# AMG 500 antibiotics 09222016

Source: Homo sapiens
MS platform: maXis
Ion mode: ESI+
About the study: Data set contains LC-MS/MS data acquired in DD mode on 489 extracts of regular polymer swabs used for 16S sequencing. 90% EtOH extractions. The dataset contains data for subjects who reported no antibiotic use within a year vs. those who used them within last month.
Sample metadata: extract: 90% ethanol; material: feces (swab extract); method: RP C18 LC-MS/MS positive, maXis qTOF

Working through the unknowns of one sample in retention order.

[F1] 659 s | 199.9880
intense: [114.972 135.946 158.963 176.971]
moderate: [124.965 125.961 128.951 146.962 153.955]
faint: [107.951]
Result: Reads as inorganic or metal-containing ion.

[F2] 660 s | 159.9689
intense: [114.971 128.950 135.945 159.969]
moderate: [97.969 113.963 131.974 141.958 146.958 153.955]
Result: Reads as inorganic or metal-containing ion.

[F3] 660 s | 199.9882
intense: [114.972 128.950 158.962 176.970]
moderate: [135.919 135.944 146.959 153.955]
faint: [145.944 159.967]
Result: Reads as inorganic or metal-containing ion.

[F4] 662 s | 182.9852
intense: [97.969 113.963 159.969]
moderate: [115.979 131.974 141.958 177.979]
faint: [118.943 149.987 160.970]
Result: Reads as inorganic or metal-containing ion.

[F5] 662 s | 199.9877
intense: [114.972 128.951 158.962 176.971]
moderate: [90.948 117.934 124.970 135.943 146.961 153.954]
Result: Reads as inorganic or metal-containing ion.

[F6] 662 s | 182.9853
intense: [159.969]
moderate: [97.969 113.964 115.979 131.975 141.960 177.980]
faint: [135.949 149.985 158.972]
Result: Reads as inorganic or metal-containing ion.

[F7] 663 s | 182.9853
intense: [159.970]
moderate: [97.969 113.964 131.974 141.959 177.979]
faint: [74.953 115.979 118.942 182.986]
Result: Reads as inorganic or metal-containing ion.

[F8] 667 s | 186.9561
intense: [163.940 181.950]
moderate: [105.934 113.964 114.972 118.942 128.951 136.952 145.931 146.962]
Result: Reads as inorganic or metal-containing ion.

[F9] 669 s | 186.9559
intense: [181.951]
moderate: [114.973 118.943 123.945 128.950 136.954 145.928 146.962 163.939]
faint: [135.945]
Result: Reads as inorganic or metal-containing ion.

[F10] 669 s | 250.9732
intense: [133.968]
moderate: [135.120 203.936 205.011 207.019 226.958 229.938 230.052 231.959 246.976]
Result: Reads as inorganic or metal-containing ion. This scan alone may not settle the call.

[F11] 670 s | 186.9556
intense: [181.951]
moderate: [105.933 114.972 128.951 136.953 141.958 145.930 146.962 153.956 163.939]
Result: Reads as inorganic or metal-containing ion.

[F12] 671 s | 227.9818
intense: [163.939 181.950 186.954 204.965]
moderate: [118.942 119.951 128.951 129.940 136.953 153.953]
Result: Reads as inorganic or metal-containing ion.

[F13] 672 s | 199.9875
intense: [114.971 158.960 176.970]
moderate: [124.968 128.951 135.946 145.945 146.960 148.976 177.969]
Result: Reads as inorganic or metal-containing ion.

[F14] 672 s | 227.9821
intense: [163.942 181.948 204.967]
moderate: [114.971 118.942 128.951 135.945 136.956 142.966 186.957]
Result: Reads as inorganic or metal-containing ion.

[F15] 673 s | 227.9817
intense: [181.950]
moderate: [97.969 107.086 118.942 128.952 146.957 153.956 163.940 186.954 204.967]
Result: Reads as inorganic or metal-containing ion.

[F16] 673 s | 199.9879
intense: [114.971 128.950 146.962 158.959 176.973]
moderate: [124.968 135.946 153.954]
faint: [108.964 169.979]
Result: Reads as inorganic or metal-containing ion.

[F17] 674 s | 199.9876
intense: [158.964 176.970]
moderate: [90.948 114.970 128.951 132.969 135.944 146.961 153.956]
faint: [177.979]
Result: Reads as inorganic or metal-containing ion.

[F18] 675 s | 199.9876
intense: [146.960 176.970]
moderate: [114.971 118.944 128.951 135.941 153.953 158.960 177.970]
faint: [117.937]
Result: Reads as inorganic or metal-containing ion.

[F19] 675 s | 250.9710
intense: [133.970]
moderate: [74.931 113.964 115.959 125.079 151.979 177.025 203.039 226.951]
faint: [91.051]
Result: Reads as inorganic or metal-containing ion.

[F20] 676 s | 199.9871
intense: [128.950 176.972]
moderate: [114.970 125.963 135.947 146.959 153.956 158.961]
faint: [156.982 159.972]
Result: Reads as inorganic or metal-containing ion.

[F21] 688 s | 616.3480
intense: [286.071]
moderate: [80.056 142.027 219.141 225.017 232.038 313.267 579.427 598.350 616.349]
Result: No annotation.

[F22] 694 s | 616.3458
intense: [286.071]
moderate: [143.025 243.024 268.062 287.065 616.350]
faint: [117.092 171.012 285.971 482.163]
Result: Low-mass fragments fit 117.092 C6H13O2+.

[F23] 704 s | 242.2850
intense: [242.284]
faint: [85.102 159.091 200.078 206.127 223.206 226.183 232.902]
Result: Best ion formula, uncertain: C16H36N+.

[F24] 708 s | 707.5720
intense: [566.550 [C36H72NO3+]]
moderate: [184.074 [C5H15NO4P+] 322.308 [C21H40NO+] 340.320 [C21H42NO2+] 567.558]
faint: [326.309 548.530 549.549 568.568 [C36H74NO3+] 704.567]
Result: The ion is C38H80N2O7P+. Likely class: Organic phosphoric acids and derivatives. This scan alone may not settle the call.

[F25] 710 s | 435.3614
intense: [98.984 [H4O4P+]]
moderate: [116.996 397.386]
faint: [81.070 [C6H9+] 97.100 [C7H13+] 99.989 114.064 121.102 [C9H13+] 159.091 164.071]
Result: [M+H]+ of C24H51O4P; a weak lead is Tris(2-ethylhexyl)phosphate, CCCCC(CC)COP(=O)(OCC(CC)CCCC)OCC(CC)CCCC or something close to it. This scan alone may not settle the call.
Structure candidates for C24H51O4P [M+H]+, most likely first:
- Tris(2-ethylhexyl)phosphate, CCCCC(CC)COP(=O)(OCC(CC)CCCC)OCC(CC)CCCC: 29%
- didodecyl hydrogen phosphate, CCCCCCCCCCCCOP(=O)(O)OCCCCCCCCCCCC: 7%
- trioctyl phosphate, CCCCCCCCOP(=O)(OCCCCCCCC)OCCCCCCCC: 3%
- none of these: 61%

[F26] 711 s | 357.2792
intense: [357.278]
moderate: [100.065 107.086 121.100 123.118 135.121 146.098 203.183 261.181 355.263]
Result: Best ion formula, uncertain: C24H37O2+.

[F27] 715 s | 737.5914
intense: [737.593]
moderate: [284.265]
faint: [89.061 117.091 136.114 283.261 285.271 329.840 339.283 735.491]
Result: Low-mass fragments fit 89.061 C4H9O2+. Often a marker: 89.061 (polyethylene glycol unit); isomers are possible.

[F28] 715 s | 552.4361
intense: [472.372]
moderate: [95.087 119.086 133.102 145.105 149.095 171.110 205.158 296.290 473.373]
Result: Low-mass fragments fit 133.102 C10H13+, 119.086 C9H11+, 95.087 C7H11+.

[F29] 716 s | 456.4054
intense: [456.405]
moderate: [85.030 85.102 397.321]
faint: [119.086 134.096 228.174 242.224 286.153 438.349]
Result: Best ion formula, uncertain: C27H54NO4+.

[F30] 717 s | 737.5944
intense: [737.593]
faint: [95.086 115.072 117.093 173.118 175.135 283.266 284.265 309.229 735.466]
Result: Low-mass fragments fit 95.086 C7H11+.

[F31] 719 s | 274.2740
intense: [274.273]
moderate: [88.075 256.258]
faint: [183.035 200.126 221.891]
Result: The ion is C16H36NO2+.

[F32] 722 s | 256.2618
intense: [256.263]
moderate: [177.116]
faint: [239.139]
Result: The ion is C16H34NO+. This scan alone may not settle the call.

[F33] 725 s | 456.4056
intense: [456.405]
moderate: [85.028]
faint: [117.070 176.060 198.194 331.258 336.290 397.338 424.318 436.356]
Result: Best ion formula, uncertain: C27H54NO4+.

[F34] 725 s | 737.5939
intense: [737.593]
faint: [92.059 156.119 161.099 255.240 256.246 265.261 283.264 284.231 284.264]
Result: Unassigned.
